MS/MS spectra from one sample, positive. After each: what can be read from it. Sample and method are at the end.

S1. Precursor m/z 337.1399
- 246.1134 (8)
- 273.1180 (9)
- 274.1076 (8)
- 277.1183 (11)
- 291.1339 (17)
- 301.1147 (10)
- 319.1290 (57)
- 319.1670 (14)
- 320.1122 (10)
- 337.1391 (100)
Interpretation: Likely formula C16H20N2O6 ([M+H]+, ion C16H21N2O6+). A better scan would help confirm this. (p = 0.72). tR 192 s.
Assigned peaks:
246.1134 C14H16NO3+
274.1076 C15H16NO4+
277.1183 C14H17N2O4+
291.1339 C15H19N2O4+
319.1290 C16H19N2O5+
337.1391 C16H21N2O6+ precursor

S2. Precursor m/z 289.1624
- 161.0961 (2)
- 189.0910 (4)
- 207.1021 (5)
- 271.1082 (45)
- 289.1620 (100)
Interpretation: Composition C12H26NaO6+; not identified further. Another ion of the same compound would help confirm this. tR 217 s.

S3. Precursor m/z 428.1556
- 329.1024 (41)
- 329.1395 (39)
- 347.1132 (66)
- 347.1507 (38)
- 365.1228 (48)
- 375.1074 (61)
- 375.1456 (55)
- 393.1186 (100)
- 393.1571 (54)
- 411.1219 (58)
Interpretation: Likely formula C19H22O10 ([M+NH4]+, ion C19H26NO10+). (p = 0.88). tR 224 s.
Assigned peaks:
329.1024 C18H17O6+
347.1132 C18H19O7+
365.1228 C18H21O8+
375.1074 C19H19O8+
393.1186 C19H21O9+

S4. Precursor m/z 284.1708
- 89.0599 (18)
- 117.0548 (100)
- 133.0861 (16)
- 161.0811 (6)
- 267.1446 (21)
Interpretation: [M+NH4]+ of C11H22O7; best candidate, uncertain: COC(=O)COCCOCCOCCOCCO. Likely class: Carboxylic acids and derivatives. (p = 0.69). tR 199 s.
Structure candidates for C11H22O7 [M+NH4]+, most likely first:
COC(=O)COCCOCCOCCOCCO (0.69)
none of these (0.31)
Assigned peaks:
89.0599 C4H9O2+
117.0548 C5H9O3+
133.0861 C6H13O3+
267.1446 C11H23O7+

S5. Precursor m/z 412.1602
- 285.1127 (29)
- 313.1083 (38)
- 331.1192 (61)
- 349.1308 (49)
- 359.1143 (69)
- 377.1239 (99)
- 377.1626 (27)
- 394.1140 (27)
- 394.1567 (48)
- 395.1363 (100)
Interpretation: Likely formula C19H22O9 ([M+NH4]+, ion C19H26NO9+). tR 196 s.

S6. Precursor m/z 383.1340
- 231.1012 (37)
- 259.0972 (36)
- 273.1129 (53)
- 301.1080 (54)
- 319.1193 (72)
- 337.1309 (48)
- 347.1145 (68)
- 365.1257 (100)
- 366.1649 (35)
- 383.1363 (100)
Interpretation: Likely formula C18H22O9 ([M+H]+, ion C18H23O9+). (p = 0.88). tR 225 s.
Assigned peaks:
231.1012 C14H15O3+
259.0972 C15H15O4+
273.1129 C16H17O4+
301.1080 C17H17O5+
383.1363 C18H23O9+ precursor

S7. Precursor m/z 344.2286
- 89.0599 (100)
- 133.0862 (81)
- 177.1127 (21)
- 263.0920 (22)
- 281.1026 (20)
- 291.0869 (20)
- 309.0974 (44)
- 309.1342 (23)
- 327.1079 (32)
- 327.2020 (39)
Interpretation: Likely heptaethylene glycol, OCCOCCOCCOCCOCCOCCOCCO or a close isomer (C14H30O8, [M+NH4]+). (p = 0.90). tR 202 s.
Structure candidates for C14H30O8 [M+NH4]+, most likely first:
heptaethylene glycol, OCCOCCOCCOCCOCCOCCOCCO (0.15)
none of these (0.85)
Assigned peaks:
89.0599 C4H9O2+
133.0862 C6H13O3+
177.1127 C8H17O4+
327.2020 C14H31O8+

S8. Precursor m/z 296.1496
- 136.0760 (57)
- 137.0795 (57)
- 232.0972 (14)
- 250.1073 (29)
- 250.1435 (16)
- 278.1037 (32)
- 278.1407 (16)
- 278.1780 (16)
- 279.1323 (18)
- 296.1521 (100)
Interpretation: Likely formula C15H21NO5 ([M+H]+, ion C15H22NO5+). (p = 0.84). tR 196 s.
Assigned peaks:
136.0760 C8H10NO+
232.0972 C13H14NO3+
250.1073 C13H16NO4+
250.1435 C14H20NO3+
296.1521 C15H22NO5+ precursor

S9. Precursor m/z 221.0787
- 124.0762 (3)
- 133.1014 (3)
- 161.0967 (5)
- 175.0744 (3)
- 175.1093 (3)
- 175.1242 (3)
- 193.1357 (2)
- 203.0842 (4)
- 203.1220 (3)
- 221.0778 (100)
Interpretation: Composition C10H14NaO4+; not identified further. Another ion of the same compound would help confirm this. tR 213 s.

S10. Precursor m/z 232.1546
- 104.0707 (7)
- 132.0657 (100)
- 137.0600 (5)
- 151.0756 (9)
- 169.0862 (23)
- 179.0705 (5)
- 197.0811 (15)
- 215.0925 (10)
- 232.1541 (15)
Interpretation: Tentative composition C11H22NO4+. (p = 0.64). tR 183 s.
Assigned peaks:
104.0707 C4H10NO2+
132.0657 C5H10NO3+
137.0600 C8H9O2+
151.0756 C9H11O2+
169.0862 C9H13O3+
232.1541 C11H22NO4+ precursor

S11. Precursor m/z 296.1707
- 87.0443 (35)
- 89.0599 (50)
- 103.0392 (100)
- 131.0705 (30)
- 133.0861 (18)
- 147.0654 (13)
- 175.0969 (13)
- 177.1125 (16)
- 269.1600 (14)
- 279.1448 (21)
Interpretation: [M+NH4]+ of C12H22O7; best candidate, uncertain: 1,4,7,10,13,16-hexaoxacyclooctadecan-2-one, O=C1COCCOCCOCCOCCOCCO1. (p = 0.66). tR 217 s.
Structure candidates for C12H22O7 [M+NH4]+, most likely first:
1,4,7,10,13,16-hexaoxacyclooctadecan-2-one, O=C1COCCOCCOCCOCCOCCO1 (0.66)
none of these (0.34)
Assigned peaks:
87.0443 C4H7O2+
89.0599 C4H9O2+
103.0392 C4H7O3+
131.0705 C6H11O3+
133.0861 C6H13O3+
147.0654 C6H11O4+
175.0969 C8H15O4+
177.1125 C8H17O4+
269.1600 C11H25O7+
279.1448 C12H23O7+

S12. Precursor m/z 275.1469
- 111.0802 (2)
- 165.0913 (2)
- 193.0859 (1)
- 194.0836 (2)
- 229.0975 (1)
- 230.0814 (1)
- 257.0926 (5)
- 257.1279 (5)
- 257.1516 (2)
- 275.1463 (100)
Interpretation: Composition C11H24NaO6+; not identified further. Another ion of the same compound would help confirm this. tR 184 s.

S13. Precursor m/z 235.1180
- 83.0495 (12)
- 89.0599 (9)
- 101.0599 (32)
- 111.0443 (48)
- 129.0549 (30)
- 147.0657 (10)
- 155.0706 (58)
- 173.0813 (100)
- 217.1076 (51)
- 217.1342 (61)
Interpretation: [M+H]+ of C10H18O6; best candidate, uncertain: 6-[2-(2-hydroxyethoxy)ethoxy]-6-oxohexanoic acid, O=C(O)CCCCC(=O)OCCOCCO. (p = 0.51). tR 211 s.
Structure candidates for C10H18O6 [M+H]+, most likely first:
6-[2-(2-hydroxyethoxy)ethoxy]-6-oxohexanoic acid, O=C(O)CCCCC(=O)OCCOCCO (0.51)
bis(2-hydroxyethyl) hexanedioate, O=C(CCCCC(=O)OCCO)OCCO (0.18)
none of these (0.31)
Assigned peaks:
83.0495 C5H7O+
89.0599 C4H9O2+
101.0599 C5H9O2+
111.0443 C6H7O2+
129.0549 C6H9O3+
147.0657 C6H11O4+
155.0706 C8H11O3+
173.0813 C8H13O4+
217.1076 C10H17O5+

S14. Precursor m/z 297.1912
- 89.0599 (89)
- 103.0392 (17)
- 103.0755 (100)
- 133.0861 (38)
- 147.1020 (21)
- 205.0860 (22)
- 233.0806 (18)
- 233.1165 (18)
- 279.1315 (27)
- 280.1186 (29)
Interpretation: Low-mass fragments fit 147.1020 C7H15O3+, 133.0861 C6H13O3+, 103.0755 C5H11O2+, 89.0599 C4H9O2+. Commonly read as 133.0861 (polyethylene glycol unit), 89.0599 (polyethylene glycol unit), though other structures fit. Formula candidates: C13H29O7+ 0.18. tR 220 s.

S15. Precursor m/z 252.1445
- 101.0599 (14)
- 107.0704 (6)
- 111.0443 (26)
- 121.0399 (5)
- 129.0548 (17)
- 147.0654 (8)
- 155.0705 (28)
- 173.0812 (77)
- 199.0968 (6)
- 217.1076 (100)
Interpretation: [M+NH4]+ of C10H18O6; best candidate, uncertain: 6-[2-(2-hydroxyethoxy)ethoxy]-6-oxohexanoic acid, O=C(O)CCCCC(=O)OCCOCCO. (p = 0.64). tR 209 s.
Structure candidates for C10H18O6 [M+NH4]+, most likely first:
6-[2-(2-hydroxyethoxy)ethoxy]-6-oxohexanoic acid, O=C(O)CCCCC(=O)OCCOCCO (0.64)
bis(2-hydroxyethyl) hexanedioate, O=C(CCCCC(=O)OCCO)OCCO (0.15)
none of these (0.21)
Assigned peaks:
101.0599 C5H9O2+
107.0704 C4H11O3+
111.0443 C6H7O2+
129.0548 C6H9O3+
147.0654 C6H11O4+
155.0705 C8H11O3+
173.0812 C8H13O4+
199.0968 C10H15O4+
217.1076 C10H17O5+

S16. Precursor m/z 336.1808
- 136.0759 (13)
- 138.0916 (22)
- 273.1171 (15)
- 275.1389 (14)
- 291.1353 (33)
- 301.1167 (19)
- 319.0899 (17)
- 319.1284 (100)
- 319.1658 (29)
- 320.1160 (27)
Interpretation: Composition C18H26NO5+; not identified further. A better scan would help confirm this. Much of the strong signal is not assigned to this ion. tR 184 s.

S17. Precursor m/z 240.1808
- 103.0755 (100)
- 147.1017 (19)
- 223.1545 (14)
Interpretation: Likely Tetraglyme, COCCOCCOCCOCCOC (C10H22O5, [M+NH4]+). Likely class: Organooxygen compounds. (p = 0.87). tR 226 s.
Structure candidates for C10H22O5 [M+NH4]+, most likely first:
Tetraglyme, COCCOCCOCCOCCOC (0.87)
none of these (0.13)
Assigned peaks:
103.0755 C5H11O2+
147.1017 C7H15O3+
223.1545 C10H23O5+

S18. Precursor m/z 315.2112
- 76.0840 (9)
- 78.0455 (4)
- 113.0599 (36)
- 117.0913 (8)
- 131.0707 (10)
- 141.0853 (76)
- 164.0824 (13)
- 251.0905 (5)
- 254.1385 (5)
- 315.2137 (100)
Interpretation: Low-mass fragments fit 117.0913 C6H13O2+, 113.0599 C6H9O2+. tR 193 s.

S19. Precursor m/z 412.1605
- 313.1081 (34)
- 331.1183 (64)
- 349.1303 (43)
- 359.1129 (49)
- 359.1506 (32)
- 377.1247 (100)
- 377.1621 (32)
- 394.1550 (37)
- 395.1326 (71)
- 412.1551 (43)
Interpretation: Likely formula C19H22O9 ([M+NH4]+, ion C19H26NO9+). (p = 0.89). tR 224 s.
Assigned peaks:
313.1081 C18H17O5+
331.1183 C18H19O6+
359.1129 C19H19O7+
377.1247 C19H21O8+

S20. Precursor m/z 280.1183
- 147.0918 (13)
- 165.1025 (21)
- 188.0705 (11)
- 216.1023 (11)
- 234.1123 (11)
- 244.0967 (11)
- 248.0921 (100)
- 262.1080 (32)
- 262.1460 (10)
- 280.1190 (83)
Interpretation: Probably not a sample metabolite as such: calcium adduct ion, CaC11H23NO3Na+. (p = 0.51). tR 184 s.

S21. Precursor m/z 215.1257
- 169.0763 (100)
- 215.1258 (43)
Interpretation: Composition C9H20NaO4+; not identified further. Another ion of the same compound would help confirm this. tR 199 s.

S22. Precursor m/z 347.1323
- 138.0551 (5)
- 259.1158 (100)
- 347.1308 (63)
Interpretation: Formula candidates: C13H24NaO9+ 0.08. tR 191 s.

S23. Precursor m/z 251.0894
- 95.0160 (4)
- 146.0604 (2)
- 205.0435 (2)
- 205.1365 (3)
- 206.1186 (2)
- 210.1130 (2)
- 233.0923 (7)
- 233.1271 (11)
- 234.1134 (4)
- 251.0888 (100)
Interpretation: Tentative composition C11H16NaO5+. Another ion of the same compound would help confirm this. tR 198 s.

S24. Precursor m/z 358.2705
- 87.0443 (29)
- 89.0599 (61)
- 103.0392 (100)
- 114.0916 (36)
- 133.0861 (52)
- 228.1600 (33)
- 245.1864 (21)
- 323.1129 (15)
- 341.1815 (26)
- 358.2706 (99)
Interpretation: Tentatively 6-[6-(6-aminohexanoylamino)hexanoylamino]hexanoic acid, NCCCCCC(=O)NCCCCCC(=O)NCCCCCC(=O)O or a related isomer (C18H35N3O4, [M+H]+). (p = 0.51). tR 203 s.
Structure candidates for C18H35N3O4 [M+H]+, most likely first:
6-[6-(6-aminohexanoylamino)hexanoylamino]hexanoic acid, NCCCCCC(=O)NCCCCCC(=O)NCCCCCC(=O)O (0.32)
none of these (0.68)
Assigned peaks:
87.0443 C4H7O2+
103.0392 C4H7O3+
114.0916 C6H12NO+
228.1600 C12H22NO3+
245.1864 C12H25N2O3+
358.2706 C18H36N3O4+ precursor

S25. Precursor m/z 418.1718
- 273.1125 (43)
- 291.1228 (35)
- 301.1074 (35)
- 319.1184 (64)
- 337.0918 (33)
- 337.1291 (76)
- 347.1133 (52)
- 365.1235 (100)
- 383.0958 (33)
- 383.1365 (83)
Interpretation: Likely formula C18H24O10 ([M+NH4]+, ion C18H28NO10+). (p = 0.90). tR 218 s.
Assigned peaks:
273.1125 C16H17O4+
291.1228 C16H19O5+
301.1074 C17H17O5+
319.1184 C17H19O6+
337.0918 C16H17O8+
337.1291 C17H21O7+
347.1133 C18H19O7+
365.1235 C18H21O8+

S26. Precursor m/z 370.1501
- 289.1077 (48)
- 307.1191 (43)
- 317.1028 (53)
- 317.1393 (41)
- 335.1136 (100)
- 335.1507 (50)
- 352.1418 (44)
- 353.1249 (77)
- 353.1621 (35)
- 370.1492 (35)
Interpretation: Likely formula C17H20O8 ([M+NH4]+, ion C17H24NO8+). tR 223 s.

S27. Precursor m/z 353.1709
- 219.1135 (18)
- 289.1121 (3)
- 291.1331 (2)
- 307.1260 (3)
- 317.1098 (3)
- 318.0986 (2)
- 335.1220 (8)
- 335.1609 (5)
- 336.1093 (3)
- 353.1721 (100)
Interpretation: Tentative composition C17H25N2O6+. A better scan would help confirm this. (p = 0.86). tR 188 s.
Structure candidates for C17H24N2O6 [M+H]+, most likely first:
CCn1c(=O)c(=O)n(CC(O)C(O)C(O)CO)c2cc(C)c(C)cc21 (0.16)
COC(=O)CCN(CCOC(C)=O)c1cc(NC(C)=O)ccc1OC (0.05)
none of these (0.79)
Assigned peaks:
219.1135 C12H15N2O2+
335.1609 C17H23N2O5+
353.1721 C17H25N2O6+ precursor

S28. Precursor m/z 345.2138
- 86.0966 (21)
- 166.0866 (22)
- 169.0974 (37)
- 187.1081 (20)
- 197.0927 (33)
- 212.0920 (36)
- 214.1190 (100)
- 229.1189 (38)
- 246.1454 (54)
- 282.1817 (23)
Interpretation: Tentatively Ile-Asn-Val, CCC(C)C(N)C(=O)NC(CC(N)=O)C(=O)NC(C(=O)O)C(C)C or a related isomer (C15H28N4O5, [M+H]+). Likely class: Polypeptides. (p = 0.51). tR 204 s.
Assigned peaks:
86.0966 C5H12N+
166.0866 C9H12NO2+
169.0974 C8H13N2O2+
187.1081 C8H15N2O3+
197.0927 C9H13N2O3+
212.0920 C10H14NO4+
214.1190 C9H16N3O3+
229.1189 C10H17N2O4+
246.1454 C10H20N3O4+
282.1817 C14H24N3O3+

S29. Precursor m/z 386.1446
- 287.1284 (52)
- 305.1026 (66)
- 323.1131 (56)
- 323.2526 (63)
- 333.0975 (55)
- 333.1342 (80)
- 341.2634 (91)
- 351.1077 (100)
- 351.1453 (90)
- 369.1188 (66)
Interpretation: Likely formula C17H20O9 ([M+NH4]+, ion C17H24NO9+). (p = 0.87). tR 225 s.
Assigned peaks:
305.1026 C16H17O6+
323.1131 C16H19O7+
333.0975 C17H17O7+
351.1077 C17H19O8+
369.1188 C17H21O9+

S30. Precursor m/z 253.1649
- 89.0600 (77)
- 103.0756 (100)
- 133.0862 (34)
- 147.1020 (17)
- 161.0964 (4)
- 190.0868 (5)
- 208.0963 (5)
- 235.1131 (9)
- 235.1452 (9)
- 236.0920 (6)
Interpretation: Formula candidates: C11H25O6+ 0.82. Top candidate: [M+H]+ of C11H24O6. Under C11H25O6+: fragment formulas: 147.1020 C7H15O3+, 133.0862 C6H13O3+, 103.0756 C5H11O2+, 89.0600 C4H9O2+. tR 195 s.

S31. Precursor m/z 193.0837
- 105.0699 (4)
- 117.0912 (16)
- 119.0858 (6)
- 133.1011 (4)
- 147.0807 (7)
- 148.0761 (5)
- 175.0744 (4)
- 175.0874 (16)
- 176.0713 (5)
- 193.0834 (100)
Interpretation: Tentative composition C9H14NaO3+. tR 190 s.

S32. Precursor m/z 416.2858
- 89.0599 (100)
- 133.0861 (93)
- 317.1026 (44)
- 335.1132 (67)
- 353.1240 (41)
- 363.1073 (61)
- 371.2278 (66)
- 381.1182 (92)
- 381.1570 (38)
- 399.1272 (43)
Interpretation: Composition C18H42NO9+; not identified further. A better scan would help confirm this. Much of the strong signal is not assigned to this ion. tR 217 s.

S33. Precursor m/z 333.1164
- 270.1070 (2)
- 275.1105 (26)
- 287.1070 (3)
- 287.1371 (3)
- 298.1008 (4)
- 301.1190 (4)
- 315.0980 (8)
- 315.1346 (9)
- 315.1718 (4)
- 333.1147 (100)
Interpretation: Probably not a sample metabolite as such: calcium adduct ion, CaC12H25N2O4S+. (p = 0.50). tR 184 s.

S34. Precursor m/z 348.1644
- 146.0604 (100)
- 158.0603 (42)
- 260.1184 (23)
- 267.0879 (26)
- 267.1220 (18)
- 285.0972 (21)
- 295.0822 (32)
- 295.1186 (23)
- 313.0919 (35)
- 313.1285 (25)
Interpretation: Mass differences fit H2O + NH3 to 313.1285. tR 193 s.

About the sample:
Mass spectrometer: Q Exactive
Sample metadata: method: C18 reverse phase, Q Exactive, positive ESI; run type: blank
Study: Lab ETNP 2017 and 2018
Accession: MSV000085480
